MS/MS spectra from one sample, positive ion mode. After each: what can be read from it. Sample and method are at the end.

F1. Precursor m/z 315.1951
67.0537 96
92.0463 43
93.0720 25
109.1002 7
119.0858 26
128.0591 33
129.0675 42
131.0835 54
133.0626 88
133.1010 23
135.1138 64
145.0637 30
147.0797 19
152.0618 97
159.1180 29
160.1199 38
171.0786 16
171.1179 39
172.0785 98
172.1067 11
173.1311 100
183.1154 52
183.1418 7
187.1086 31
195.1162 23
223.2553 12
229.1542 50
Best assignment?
Tentative composition C20H27O3+. Eluted at 787 s.

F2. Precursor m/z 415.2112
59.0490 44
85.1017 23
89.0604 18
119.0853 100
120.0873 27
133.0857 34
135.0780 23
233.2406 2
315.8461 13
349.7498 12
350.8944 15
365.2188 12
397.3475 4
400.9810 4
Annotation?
Tentative composition C24H31O6+. (p = 0.89). Eluted at 789 s.
Annotated peaks: m/z 59.0490 C3H7O+; m/z 85.1017 C6H13+; m/z 119.0853 C9H11+

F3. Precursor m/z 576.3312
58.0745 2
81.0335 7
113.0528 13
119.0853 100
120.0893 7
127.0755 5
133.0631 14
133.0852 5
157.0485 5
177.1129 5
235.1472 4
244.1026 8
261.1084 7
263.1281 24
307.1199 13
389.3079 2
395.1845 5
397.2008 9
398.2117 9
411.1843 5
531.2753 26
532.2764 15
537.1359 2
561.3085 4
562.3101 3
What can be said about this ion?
Precursor loses C2H7N to 531.2753. By mass alone: 119.0853 C9H11+. Eluted at 794 s.

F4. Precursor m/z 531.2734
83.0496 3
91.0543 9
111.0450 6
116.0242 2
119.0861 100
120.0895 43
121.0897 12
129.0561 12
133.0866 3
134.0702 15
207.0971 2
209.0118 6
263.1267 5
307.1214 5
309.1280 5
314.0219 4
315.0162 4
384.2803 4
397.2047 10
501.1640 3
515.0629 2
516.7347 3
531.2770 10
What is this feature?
By mass alone: 119.0861 C9H11+, 91.0543 C7H7+. Eluted at 798 s.

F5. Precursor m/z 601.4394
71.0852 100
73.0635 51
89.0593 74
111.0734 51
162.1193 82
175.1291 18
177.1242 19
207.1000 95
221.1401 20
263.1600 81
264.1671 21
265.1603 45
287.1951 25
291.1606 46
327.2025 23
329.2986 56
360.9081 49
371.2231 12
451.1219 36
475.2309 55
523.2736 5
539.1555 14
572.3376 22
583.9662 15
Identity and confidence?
By mass alone: 89.0593 C4H9O2+, 71.0852 C5H11+. Possible markers: 89.0593 (polyethylene glycol unit). Eluted at 801 s.

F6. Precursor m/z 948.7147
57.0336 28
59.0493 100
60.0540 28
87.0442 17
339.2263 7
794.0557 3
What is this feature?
By mass alone: 87.0442 C4H7O2+, 59.0493 C3H7O+, 57.0336 C3H5O+. Eluted at 802 s.

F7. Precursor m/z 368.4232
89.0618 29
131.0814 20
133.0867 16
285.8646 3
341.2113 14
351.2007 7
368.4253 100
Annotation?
Tentative composition C25H54N+. This scan alone may not settle the call. Eluted at 806 s.

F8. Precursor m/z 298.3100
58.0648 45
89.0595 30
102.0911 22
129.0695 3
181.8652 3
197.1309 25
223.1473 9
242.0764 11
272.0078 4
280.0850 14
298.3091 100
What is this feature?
Likely formula C19H39NO ([M+H]+, ion C19H40NO+). Eluted at 808 s.

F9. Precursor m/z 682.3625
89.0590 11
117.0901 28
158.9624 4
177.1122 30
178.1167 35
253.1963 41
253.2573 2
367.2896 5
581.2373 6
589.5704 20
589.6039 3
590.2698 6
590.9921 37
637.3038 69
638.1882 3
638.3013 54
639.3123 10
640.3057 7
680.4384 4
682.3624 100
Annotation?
Precursor loses C2H7N to 637.3038. By mass alone: 89.0590 C4H9O2+. Possible markers: 89.0590 (polyethylene glycol unit). Eluted at 809 s.

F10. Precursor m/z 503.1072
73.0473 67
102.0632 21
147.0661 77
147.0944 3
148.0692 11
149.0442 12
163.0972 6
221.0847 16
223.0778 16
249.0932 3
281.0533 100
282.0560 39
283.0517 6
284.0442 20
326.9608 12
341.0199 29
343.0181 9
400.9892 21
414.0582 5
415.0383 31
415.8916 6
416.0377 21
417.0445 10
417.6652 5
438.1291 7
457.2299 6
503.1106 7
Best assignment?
Likely siloxane background ion. (p = 0.95). Eluted at 821 s.

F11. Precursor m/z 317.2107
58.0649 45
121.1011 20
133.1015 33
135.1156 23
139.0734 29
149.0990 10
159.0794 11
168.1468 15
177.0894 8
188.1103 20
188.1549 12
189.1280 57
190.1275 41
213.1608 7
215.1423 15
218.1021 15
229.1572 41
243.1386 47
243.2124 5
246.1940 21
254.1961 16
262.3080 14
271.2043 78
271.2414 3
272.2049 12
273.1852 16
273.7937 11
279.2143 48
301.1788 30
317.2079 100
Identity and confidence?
Precursor loses CH2O2 to 271.2043. By mass alone: 133.1015 C10H13+, 121.1011 C9H13+, 58.0649 C3H8N+. Eluted at 824 s.

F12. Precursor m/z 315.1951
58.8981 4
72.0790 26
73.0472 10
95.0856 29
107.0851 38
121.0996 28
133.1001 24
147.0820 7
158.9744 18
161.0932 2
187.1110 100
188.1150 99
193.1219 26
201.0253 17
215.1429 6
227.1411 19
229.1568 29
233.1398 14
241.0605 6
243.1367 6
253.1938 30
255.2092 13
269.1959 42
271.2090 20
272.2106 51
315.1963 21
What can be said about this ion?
[M+H]+ of C20H26O3; a weak lead is CC(C)c1ccc2c(c1)C(=O)CC1C(C)(C(=O)O)CCCC21C or something close to it. Eluted at 825 s.

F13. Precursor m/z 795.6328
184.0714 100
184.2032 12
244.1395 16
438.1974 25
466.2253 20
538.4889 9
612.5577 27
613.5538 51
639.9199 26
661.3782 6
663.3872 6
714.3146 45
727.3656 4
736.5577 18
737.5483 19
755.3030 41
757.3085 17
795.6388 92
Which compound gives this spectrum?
Composition C44H89N2NaO6P+; not identified further. This ion alone may not settle the call. Eluted at 826 s.

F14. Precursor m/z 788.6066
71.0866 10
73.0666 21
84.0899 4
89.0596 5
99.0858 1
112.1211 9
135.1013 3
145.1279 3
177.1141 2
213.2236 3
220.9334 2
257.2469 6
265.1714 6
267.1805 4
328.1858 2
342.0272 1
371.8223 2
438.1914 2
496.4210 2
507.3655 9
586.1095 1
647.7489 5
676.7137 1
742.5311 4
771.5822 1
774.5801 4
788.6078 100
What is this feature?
Tentative composition C40H86NO13+. This scan alone may not settle the call. Eluted at 826 s.

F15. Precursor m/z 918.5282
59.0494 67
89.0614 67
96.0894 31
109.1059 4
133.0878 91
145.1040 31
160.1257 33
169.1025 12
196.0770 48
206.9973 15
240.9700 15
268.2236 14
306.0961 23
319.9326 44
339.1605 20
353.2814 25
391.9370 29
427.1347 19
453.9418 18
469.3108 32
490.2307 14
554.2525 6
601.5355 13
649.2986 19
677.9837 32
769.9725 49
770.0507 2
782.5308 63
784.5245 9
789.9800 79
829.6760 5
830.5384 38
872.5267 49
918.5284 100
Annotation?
Precursor loses CH2O2 to 872.5267. By mass alone: 59.0494 C3H7O+. Eluted at 827 s.

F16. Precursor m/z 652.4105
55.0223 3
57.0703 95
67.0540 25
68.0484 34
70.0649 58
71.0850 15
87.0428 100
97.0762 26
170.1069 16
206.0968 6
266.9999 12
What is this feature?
By mass alone: 97.0762 C5H9N2+, 71.0850 C5H11+, 70.0649 C4H8N+, 67.0540 C5H7+, 57.0703 C4H9+. Possible markers: 70.0649 (proline immonium). Eluted at 833 s.

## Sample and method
MS platform: 6545 Q-TOF LC/MS
Run type: blank
Project: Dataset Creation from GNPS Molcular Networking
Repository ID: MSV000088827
